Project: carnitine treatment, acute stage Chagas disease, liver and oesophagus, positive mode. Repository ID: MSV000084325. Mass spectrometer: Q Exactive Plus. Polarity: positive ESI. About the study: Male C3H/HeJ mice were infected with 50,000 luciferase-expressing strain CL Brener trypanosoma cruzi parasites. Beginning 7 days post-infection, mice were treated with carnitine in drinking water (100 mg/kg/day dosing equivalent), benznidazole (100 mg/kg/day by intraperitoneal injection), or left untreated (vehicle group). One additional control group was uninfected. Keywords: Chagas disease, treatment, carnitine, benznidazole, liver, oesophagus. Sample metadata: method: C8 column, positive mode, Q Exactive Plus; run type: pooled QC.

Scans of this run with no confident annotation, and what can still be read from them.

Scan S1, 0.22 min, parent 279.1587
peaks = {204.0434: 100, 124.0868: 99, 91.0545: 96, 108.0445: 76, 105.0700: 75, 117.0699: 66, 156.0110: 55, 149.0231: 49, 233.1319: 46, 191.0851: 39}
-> By mass alone: 124.0868 C6H10N3+, 117.0699 C9H9+, 105.0700 C8H9+, 91.0545 C7H7+. No formula scored well. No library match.

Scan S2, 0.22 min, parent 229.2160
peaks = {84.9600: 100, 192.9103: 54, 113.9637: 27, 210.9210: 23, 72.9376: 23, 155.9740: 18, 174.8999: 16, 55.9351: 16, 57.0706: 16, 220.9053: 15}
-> Ion formula probably C14H29O2+. Much of the strong signal is not assigned to this ion.

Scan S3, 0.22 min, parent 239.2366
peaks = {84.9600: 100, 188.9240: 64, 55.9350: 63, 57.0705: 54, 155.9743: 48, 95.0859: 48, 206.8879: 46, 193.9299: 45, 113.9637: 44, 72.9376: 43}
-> C16H31O+; most likely C16H30O as [M+H]+. No structure assigned. Much of the strong signal is not assigned to this ion.

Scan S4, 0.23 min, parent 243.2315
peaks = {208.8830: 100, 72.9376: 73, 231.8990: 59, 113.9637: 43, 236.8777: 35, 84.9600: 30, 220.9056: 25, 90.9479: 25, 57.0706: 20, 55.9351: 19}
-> C15H31O2+; most likely C15H30O2 as [M+H]+. No structure assigned. Much of the strong signal is not assigned to this ion.

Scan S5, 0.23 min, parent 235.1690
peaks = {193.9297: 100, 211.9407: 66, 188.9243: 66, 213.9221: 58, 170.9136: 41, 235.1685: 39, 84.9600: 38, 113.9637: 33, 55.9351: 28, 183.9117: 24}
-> The ion is C15H23O2+. This scan alone may not settle the call. Much of the strong signal is not assigned to this ion.

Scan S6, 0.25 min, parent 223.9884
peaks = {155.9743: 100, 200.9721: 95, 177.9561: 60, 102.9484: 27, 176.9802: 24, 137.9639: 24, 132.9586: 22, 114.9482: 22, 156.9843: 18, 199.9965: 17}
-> Likely inorganic or metal-containing ion.

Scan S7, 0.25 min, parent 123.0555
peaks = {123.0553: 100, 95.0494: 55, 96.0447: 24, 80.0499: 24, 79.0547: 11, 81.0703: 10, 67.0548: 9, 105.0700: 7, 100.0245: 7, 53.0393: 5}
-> The ion is C6H7N2O+.

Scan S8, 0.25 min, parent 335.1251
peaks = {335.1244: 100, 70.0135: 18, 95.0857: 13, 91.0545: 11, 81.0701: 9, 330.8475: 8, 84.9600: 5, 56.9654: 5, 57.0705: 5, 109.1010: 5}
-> Ion formula probably C19H20NaO4+. This scan alone may not settle the call.
